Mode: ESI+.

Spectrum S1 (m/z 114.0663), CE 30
1) (72.0449, 1%) C3H6NO+
2) (72.0813, 1%)
3) (86.0717, 13%) C3H8N3+
4) (96.0810, 1%)
5) (114.0663, 100%) precursor
Annotation?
C4H8N3O+; most likely C4H7N3O as [M+H]+. No structure assigned. Confidence 0.86. Elutes at 23.0 min.
Ranked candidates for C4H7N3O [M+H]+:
Creatinine, Cn1cc(O)nc1N, p=23%
not listed, p=77%

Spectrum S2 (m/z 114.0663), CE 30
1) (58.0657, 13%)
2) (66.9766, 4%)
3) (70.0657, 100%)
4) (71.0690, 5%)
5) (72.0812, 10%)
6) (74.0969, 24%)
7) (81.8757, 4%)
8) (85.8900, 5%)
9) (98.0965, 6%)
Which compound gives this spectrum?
Tentative composition C4H8N3O+. A better scan would help confirm this. Elutes at 23.0 min.

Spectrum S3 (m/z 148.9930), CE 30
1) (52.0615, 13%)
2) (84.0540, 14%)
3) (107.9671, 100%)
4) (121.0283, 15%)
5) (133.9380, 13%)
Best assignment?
Likely inorganic or metal-containing ion. A better scan would help confirm this. Confidence 0.78. Elutes at 23.0 min.

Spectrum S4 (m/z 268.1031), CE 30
1) (136.0617, 100%) C5H6N5+
2) (268.1042, 5%) precursor
What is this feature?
[M+H]+ of C10H13N5O4; best candidate, uncertain: Adenosine, Nc1ncnc2c1ncn2C1OC(CO)C(O)C1O. Confidence 0.64. Elutes at 23.0 min.
Ranked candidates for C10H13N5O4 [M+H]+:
Adenosine, Nc1ncnc2c1ncn2C1OC(CO)C(O)C1O, p=64%
not listed, p=36%

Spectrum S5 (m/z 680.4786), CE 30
1) (439.2024, 17%) C26H32O4P+
2) (495.2650, 100%) C30H40O4P+
3) (551.3275, 46%) C34H48O4P+
4) (607.3893, 9%) C38H56O4P+
Best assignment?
[M+NH4]+ of C42H63O4P; a weak lead is Tris(2,4-di-tert-butylphenyl)phosphate, CC(C)(C)c1ccc(OP(=O)(Oc2ccc(C(C)(C)C)cc2C(C)(C)C)Oc2ccc(C(C)(C)C)cc2C(C)(C)C)c(C(C)(C)C)c1 or something close to it. Likely class: Organic phosphoric acids and derivatives. Confidence 0.63. Elutes at 23.0 min.
Ranked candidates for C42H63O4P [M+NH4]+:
Tris(2,4-di-tert-butylphenyl)phosphate, CC(C)(C)c1ccc(OP(=O)(Oc2ccc(C(C)(C)C)cc2C(C)(C)C)Oc2ccc(C(C)(C)C)cc2C(C)(C)C)c(C(C)(C)C)c1, p=32%
not listed, p=68%

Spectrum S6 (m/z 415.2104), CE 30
1) (86.8981, 4%)
2) (119.0856, 100%) C9H11+
3) (233.2640, 5%)
Which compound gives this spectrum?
Tentative composition C24H31O6+. Confidence 0.62. Elutes at 23.0 min.
Ranked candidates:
Schizandrin, COc1cc2c(c(OC)c1OC)-c1c(cc(OC)c(OC)c1OC)CC(C)(O)C(C)C2 as [M+H-H2O]+, p=33%
Dimethyldibenzylidene sorbitol, Cc1ccc(C2OC3COC(c4ccc(C)c(C)c4)OC3C(C(O)CO)O2)cc1C as [M+H]+, p=3%
not listed, p=64%

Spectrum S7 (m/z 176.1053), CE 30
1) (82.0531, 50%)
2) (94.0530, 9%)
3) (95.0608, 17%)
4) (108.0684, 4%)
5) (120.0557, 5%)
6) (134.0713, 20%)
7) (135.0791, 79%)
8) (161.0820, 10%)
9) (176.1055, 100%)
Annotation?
By mass alone: 161.0820 C8H9N4+, 134.0713 C7H8N3+, 120.0557 C6H6N3+. Elutes at 23.0 min.

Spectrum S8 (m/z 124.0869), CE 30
1) (83.0609, 11%) C4H7N2+
2) (107.0608, 2%) C6H7N2+
3) (124.0870, 100%) precursor
What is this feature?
Composition C6H10N3+; not identified further. A better scan would help confirm this. Confidence 0.97. Elutes at 23.0 min.

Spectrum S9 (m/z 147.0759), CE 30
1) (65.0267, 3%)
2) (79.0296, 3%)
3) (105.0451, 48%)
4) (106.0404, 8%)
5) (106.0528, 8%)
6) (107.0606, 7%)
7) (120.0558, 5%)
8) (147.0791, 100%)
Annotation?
No confident match or formula. Elutes at 23.0 min.

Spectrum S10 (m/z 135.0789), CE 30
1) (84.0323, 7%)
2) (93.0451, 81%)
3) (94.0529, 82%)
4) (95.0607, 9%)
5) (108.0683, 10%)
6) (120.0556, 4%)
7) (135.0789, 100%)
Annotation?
Mass differences fit HCN to 108.0683. By mass alone: 120.0556 C6H6N3+, 95.0607 C5H7N2+, 93.0451 C5H5N2+. Elutes at 23.0 min.

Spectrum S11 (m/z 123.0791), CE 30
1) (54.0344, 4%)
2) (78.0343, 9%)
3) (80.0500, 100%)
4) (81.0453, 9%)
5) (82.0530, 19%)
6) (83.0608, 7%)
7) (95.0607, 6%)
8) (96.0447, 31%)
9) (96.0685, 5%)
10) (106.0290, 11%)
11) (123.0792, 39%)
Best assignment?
By mass alone: 95.0607 C5H7N2+, 83.0608 C4H7N2+, 80.0500 C5H6N+, 78.0343 C5H4N+. Elutes at 23.0 min.

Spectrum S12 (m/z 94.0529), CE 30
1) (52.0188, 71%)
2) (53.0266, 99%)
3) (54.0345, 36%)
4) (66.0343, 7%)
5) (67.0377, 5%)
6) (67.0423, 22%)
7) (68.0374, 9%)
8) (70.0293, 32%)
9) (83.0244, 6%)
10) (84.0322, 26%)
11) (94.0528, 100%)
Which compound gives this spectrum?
Mass differences fit HCN to 67.0423. By mass alone: 66.0343 C4H4N+. Elutes at 23.1 min.

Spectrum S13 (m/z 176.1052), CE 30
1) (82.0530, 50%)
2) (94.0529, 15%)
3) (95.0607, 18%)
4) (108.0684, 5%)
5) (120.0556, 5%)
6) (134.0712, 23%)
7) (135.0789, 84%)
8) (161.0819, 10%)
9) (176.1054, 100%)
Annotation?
By mass alone: 161.0819 C8H9N4+, 134.0712 C7H8N3+, 120.0556 C6H6N3+. Elutes at 23.1 min.

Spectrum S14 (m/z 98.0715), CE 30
1) (54.0345, 35%) C3H4N+
2) (57.0453, 27%) C2H5N2+
3) (81.0452, 98%) C4H5N2+
4) (98.0716, 100%) precursor
Identity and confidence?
C4H8N3+; most likely C4H7N3 as [M+H]+. No structure assigned. Confidence 0.84. Elutes at 23.1 min.

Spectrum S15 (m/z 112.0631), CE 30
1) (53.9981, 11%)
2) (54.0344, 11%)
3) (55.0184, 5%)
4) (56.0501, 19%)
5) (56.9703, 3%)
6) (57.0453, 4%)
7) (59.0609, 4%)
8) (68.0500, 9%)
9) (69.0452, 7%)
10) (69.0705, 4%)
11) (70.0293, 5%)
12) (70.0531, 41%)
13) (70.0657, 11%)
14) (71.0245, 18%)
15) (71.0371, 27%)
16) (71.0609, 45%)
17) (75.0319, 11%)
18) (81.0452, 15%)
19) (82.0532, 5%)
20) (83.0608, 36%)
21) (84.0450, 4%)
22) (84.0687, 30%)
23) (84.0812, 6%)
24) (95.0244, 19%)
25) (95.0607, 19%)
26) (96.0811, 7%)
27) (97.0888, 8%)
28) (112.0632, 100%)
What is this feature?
Mass differences fit CO to 84.0687, CH2O to 82.0532, C2H2O to 70.0531. By mass alone: 95.0607 C5H7N2+, 83.0608 C4H7N2+, 81.0452 C4H5N2+, 69.0452 C3H5N2+. Elutes at 23.1 min.

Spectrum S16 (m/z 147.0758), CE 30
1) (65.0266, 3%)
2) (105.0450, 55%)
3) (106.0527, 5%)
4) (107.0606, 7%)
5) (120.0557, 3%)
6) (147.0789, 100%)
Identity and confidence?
Unassigned. Elutes at 23.1 min.

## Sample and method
Organism or sample type: Mus musculus
Mass spectrometer: Thermo Q Exactive HF-X Orbitrap
Material: Liver
Genotype: wild type
Method: HILIC positive mode
Treatment: fed (control)
Extract: acetonitrile/methanol/water 4/4/2
Run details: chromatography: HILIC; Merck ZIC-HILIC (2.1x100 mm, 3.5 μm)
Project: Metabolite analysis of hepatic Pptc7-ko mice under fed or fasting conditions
